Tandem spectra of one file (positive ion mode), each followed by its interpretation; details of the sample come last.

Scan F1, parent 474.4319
strong (>30%): 456.4212 [C31H54NO+ loss of H2O] 457.4247
medium (5-30%): 106.0657 [C7H8N+]
weak (<5%): 458.4256 108.0817 134.0601 107.0689
Identity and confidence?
C31H56NO2+; most likely C31H55NO2 as [M+H]+. No structure assigned. It comes off at 669 s.

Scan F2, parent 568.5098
strong (>30%): 121.0653 [C8H9O+] 568.5082 [C36H67NNaO2+ (precursor)] 138.0925
medium (5-30%): 122.0690
weak (<5%): 282.3194 310.3120 [C20H40NO+] 139.0977 282.2791 431.4307 109.1009
What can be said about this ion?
Ion formula probably C36H67NNaO2+. Another ion of the same compound would help confirm this. It comes off at 686 s.

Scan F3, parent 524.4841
strong (>30%): 524.4831 [C36H62NO+ (precursor)] 105.0708 [C8H9+] 122.0966 [C8H12N+]
medium (5-30%): 522.5988 123.0992 106.0741 372.3267 [C25H42NO+ loss of C11H20]
weak (<5%): 414.3776 358.3110 [C24H40NO+ loss of C12H22] 428.3889 [C29H50NO+ loss of C7H12]
Identity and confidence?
C36H62NO+; most likely C36H61NO as [M+H]+. No structure assigned. It comes off at 701 s.

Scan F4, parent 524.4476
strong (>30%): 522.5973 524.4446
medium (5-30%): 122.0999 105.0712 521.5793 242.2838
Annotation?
Composition C33H59NNaO2+; not identified further. Another ion of the same compound would help confirm this. Some main peaks are unassigned, so the spectrum may be mixed. It comes off at 705 s.

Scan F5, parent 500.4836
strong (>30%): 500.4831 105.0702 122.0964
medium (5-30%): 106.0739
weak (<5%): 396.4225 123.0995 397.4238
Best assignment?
Ranked ion formulas (unconfirmed): C34H62NO+ 0.81. If right, neutral C34H61NO, [M+H]+. Assuming C34H62NO+: fragments: 122.0964 C8H12N+, 105.0702 C8H9+. It comes off at 735 s.

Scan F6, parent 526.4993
strong (>30%): 526.4991 [C36H64NO+ (precursor)] 105.0706 [C8H9+] 122.0968 [C8H12N+]
weak (<5%): 512.4825 [C35H62NO+ loss of CH2] 106.0733 123.0994 523.6031 111.1172 97.1021 83.0866
Identity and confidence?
C36H64NO+; most likely C36H63NO as [M+H]+. No structure assigned. It comes off at 743 s.

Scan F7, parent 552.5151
strong (>30%): 552.5146 [C38H66NO+ (precursor)] 122.0965 [C8H12N+] 105.0704 [C8H9+]
medium (5-30%): 550.6296 106.0726
weak (<5%): 442.4046 [C30H52NO+ loss of C8H14] 456.4206 [C31H54NO+ loss of C7H12] 470.4406 428.3862 414.3738 [C28H48NO+ loss of C10H18]
Which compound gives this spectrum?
Ion formula probably C38H66NO+. It comes off at 744 s.

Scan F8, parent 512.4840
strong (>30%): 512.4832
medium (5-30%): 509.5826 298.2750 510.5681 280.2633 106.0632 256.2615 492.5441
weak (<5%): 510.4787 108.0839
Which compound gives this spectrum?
Ion formula probably C35H62NO+. Another ion of the same compound would help confirm this. It comes off at 751 s.

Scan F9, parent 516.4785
strong (>30%): 106.0658 [C7H8N+]
medium (5-30%): 514.5009 107.0674 122.0951 105.0713
What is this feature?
Ion formula probably C34H62NO2+. It comes off at 769 s.

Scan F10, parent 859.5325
strong (>30%): 283.0186 [C6H13NaO9P+]
medium (5-30%): 857.5144 599.5035 575.5046 [C37H67O4+] 600.5064 284.0220 597.4865 576.5072
weak (<5%): 859.5221 [C43H81NaO13P+ (precursor)] 598.4907
Which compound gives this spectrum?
C43H81NaO13P+; most likely C43H81O13P as [M+Na]+. No structure assigned. Class: Glycerophospholipids. This scan alone may not settle the call. It comes off at 789 s.

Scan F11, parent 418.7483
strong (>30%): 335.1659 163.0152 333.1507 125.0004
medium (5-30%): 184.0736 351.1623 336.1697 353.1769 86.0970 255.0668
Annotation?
Fragments with one fitting formula: 86.0970 C5H12N+. It comes off at 796 s.

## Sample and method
Source given for the study: food metagenome
Mass spectrometer: maXis
Extract: ethanol-water
Material: food
Method: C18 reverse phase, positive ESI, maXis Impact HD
Title: GFOP - Food - Plate1-26;28
